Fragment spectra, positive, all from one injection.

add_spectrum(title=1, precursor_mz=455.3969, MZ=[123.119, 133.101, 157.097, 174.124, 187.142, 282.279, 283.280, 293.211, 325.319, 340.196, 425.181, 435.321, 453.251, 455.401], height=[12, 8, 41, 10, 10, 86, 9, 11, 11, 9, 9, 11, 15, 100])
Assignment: Low-mass fragments fit 133.101 C10H13+. Ranked ion formulas (unconfirmed): C25H51N4O3+ 0.38. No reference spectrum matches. Elutes at 335 s.

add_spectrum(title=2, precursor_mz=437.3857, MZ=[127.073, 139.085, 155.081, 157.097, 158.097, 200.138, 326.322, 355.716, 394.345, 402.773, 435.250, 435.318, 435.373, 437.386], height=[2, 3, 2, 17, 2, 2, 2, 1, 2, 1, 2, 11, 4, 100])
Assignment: Formula: undetermined. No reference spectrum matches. Elutes at 336 s.

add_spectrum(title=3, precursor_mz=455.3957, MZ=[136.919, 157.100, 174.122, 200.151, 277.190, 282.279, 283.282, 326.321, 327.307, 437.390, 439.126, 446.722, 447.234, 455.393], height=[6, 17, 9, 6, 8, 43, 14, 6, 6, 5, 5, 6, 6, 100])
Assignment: Low-mass fragments fit 157.100 C12H13+. Formula: undetermined. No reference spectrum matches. Elutes at 336 s.

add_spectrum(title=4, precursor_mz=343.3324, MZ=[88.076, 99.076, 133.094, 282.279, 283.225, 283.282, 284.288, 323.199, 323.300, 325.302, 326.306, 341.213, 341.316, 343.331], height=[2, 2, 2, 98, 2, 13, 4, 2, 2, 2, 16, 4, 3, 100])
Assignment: Ion C20H43N2O2+, likely [M+H]+ of C20H42N2O2; structure open. This scan alone may not settle the call. Elutes at 337 s.
Assigned peaks: 282.279 = C18H36NO+ (C2H7NO lost) | 343.331 = C20H43N2O2+ precursor

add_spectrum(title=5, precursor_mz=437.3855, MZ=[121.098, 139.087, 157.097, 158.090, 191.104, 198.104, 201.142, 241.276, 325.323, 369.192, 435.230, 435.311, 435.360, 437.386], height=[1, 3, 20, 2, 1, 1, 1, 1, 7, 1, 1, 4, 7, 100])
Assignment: Low-mass fragments fit 157.097 C7H13N2O2+. Formula: undetermined. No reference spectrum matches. Elutes at 337 s.

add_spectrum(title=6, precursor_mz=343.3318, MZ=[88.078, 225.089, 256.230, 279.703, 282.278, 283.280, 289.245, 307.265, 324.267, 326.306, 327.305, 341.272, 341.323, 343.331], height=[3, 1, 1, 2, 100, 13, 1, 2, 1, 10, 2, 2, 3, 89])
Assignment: Ion formula C20H43N2O2+; adduct and structure open. This scan alone may not settle the call. Elutes at 337 s.
Assigned peaks: 282.278 = C18H36NO+ (C2H7NO lost) | 343.331 = C20H43N2O2+ precursor

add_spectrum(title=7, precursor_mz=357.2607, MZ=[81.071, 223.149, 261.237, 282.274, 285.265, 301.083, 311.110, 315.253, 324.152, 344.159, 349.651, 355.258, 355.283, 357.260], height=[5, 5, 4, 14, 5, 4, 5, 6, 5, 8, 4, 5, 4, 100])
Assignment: Tentative composition C18H38NaO5+. This ion alone may not settle the call. Elutes at 341 s.

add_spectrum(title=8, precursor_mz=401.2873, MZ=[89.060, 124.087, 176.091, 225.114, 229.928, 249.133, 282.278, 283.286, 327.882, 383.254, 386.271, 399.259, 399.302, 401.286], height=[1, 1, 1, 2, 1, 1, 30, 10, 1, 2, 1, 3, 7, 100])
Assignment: Tentative composition C20H42NaO6+. This ion alone may not settle the call. Elutes at 342 s.

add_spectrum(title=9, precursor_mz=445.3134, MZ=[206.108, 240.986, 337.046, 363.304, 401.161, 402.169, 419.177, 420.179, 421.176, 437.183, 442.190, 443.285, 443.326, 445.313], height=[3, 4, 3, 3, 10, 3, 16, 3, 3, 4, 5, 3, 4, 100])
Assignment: Ion formula C22H46NaO7+; adduct and structure open. This ion alone may not settle the call. Elutes at 342 s.

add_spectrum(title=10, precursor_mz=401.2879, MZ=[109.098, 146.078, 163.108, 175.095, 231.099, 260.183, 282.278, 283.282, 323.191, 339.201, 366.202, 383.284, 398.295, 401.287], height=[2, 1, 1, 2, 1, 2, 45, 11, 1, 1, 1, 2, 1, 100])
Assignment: Ion formula C20H42NaO6+; adduct and structure open. This ion alone may not settle the call. Elutes at 343 s.

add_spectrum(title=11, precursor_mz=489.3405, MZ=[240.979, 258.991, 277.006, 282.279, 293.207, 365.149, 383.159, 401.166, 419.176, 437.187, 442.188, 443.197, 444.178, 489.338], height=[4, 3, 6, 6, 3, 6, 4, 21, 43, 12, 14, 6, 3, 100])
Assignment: Tentative composition C24H50NaO8+. This ion alone may not settle the call. Elutes at 343 s.

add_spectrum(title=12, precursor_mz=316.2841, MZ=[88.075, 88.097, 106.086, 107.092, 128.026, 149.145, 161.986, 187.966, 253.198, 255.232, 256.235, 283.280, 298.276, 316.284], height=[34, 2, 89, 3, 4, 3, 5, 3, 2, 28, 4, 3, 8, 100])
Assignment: Ion C18H38NO3+, likely [M+H]+ of C18H37NO3; structure open. This scan alone may not settle the call. Elutes at 344 s.
Assigned peaks: 88.075 = C4H10NO+ | 106.086 = C4H12NO2+ | 316.284 = C18H38NO3+ precursor
Ranked candidates for C18H37NO3 [M+H]+: N,N-bis(2-hydroxyethyl)tetradecanamide, CCCCCCCCCCCCCC(=O)N(CCO)CCO, p=0.39 | something else, p=0.61

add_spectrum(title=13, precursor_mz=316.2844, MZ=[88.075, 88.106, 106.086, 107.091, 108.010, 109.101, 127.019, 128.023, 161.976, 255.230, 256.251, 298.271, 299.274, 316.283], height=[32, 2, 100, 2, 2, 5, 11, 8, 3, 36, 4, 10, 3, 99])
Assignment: [M+H]+ of C18H37NO3; probably N,N-bis(2-hydroxyethyl)tetradecanamide, CCCCCCCCCCCCCC(=O)N(CCO)CCO or a near isomer. Class: Fatty Acyls. Elutes at 345 s.
Assigned peaks: 88.075 = C4H10NO+ | 106.086 = C4H12NO2+ | 109.101 = C8H13+ | 255.230 = C16H31O2+ (C2H7NO lost) | 298.271 = C18H36NO2+ (H2O lost) | 316.283 = C18H38NO3+ precursor
Ranked candidates for C18H37NO3 [M+H]+: N,N-bis(2-hydroxyethyl)tetradecanamide, CCCCCCCCCCCCCC(=O)N(CCO)CCO, p=0.70 | something else, p=0.30

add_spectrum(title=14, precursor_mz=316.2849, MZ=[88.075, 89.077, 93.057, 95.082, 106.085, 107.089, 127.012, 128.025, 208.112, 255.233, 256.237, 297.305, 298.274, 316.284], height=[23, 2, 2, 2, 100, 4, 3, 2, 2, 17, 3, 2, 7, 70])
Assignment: Ion C18H38NO3+, likely [M+H]+ of C18H37NO3; structure open. This scan alone may not settle the call. Elutes at 347 s.
Assigned peaks: 88.075 = C4H10NO+ | 106.085 = C4H12NO2+ | 316.284 = C18H38NO3+ precursor

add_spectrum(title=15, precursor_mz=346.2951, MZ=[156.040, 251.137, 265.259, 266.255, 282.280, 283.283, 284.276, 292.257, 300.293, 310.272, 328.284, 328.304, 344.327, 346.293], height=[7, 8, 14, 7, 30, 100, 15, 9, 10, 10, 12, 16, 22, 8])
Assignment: Tentative composition C19H40NO4+. Elutes at 347 s.

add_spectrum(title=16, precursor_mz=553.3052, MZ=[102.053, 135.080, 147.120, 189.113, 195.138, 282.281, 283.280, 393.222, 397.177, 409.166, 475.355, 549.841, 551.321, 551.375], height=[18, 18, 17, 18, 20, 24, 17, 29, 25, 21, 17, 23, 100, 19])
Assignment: Low-mass fragments fit 135.080 C9H11O+. Formula: undetermined. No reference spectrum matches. Elutes at 347 s.

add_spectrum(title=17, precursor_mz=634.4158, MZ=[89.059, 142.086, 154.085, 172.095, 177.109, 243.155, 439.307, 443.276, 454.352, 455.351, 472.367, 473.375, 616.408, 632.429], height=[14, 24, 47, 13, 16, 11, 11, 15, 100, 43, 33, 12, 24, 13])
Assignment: Mass differences fit C6H12O6 to 454.352. Low-mass fragments fit 142.086 C7H12NO2+, 89.059 C4H9O2+. Formula: undetermined. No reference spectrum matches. Elutes at 349 s.

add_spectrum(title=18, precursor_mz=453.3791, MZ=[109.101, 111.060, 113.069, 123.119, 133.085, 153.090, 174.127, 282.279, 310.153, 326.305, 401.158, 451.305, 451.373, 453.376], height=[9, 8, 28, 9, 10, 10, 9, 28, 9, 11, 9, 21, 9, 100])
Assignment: Low-mass fragments fit 174.127 C12H16N+, 109.101 C8H13+. Formula: undetermined. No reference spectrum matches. Elutes at 349 s.

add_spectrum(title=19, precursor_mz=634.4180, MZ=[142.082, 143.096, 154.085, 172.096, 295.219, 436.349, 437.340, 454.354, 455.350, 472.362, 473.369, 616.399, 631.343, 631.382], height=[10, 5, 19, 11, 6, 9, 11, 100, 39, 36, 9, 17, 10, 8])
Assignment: Mass differences fit C6H10O5 to 472.362, C6H12O6 to 454.354. Formula: undetermined. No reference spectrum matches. Elutes at 350 s.

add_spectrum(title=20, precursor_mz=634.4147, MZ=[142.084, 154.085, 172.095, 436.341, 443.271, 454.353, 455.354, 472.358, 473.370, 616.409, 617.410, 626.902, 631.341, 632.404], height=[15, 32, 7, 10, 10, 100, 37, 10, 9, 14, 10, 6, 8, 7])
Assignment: Mass differences fit C6H10O5 to 472.358. Formula: undetermined. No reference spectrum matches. Elutes at 350 s.

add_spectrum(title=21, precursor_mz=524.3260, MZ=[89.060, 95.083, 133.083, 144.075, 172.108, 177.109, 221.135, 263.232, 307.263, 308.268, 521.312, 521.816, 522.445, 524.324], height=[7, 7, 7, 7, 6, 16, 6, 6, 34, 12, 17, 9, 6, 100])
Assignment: Low-mass fragments fit 89.060 C4H9O2+. Formula: undetermined. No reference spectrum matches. Elutes at 353 s.

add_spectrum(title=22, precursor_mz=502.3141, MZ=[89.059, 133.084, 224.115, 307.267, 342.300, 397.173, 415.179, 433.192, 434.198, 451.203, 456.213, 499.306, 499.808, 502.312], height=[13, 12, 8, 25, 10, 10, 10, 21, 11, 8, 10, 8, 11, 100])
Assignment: Tentative composition C27H45NNaO6+. This scan alone may not settle the call. Elutes at 353 s.

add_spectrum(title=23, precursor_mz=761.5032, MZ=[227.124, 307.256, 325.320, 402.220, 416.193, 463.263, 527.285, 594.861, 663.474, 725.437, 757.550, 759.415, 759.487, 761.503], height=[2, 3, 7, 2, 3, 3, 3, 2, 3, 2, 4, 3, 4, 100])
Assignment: Formula: undetermined. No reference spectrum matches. Elutes at 356 s.

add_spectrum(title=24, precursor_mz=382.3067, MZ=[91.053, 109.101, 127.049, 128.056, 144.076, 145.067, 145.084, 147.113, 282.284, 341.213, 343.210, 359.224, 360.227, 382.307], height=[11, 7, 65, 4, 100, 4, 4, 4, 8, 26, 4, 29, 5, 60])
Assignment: Low-mass fragments fit 144.076 C5H10N3O2+, 127.049 C5H7N2O2+, 109.101 C8H13+. Formula: undetermined. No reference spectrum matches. Elutes at 357 s.

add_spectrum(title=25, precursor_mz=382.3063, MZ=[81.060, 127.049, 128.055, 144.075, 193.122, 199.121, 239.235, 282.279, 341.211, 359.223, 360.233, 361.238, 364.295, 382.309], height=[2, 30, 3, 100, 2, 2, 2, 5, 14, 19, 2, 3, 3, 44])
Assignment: Tentative composition C21H40N3O3+. This scan alone may not settle the call. Elutes at 357 s.
Assigned peaks: 127.049 = C5H7N2O2+ | 144.075 = C5H10N3O2+ | 282.279 = C18H36NO+ | 382.309 = C21H40N3O3+ precursor

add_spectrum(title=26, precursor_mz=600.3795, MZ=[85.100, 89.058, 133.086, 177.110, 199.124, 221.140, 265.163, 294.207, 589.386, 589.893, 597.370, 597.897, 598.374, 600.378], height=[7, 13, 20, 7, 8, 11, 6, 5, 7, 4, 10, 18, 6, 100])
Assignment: Low-mass fragments fit 133.086 C6H13O3+. Formula: undetermined. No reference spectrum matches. Elutes at 358 s.

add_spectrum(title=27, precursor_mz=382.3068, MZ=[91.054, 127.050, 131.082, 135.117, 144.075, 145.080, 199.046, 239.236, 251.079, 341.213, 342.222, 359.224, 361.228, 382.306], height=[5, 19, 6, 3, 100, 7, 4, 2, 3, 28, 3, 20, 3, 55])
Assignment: Tentative composition C21H40N3O3+. This scan alone may not settle the call. Elutes at 358 s.
Assigned peaks: 91.054 = C7H7+ | 127.050 = C5H7N2O2+ | 144.075 = C5H10N3O2+ | 382.306 = C21H40N3O3+ precursor

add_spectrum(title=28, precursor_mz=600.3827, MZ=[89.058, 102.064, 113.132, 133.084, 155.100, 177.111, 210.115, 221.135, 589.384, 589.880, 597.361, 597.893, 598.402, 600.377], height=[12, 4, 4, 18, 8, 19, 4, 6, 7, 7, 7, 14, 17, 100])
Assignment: Low-mass fragments fit 113.132 C8H17+. Formula: undetermined. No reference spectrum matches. Elutes at 358 s.

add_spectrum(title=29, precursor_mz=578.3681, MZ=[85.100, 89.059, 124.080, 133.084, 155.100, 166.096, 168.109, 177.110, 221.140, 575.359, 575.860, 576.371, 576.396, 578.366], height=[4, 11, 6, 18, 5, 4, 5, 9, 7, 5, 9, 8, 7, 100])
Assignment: Low-mass fragments fit 166.096 C8H12N3O+, 89.059 C4H9O2+, 85.100 C6H13+. Formula: undetermined. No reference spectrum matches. Elutes at 358 s.
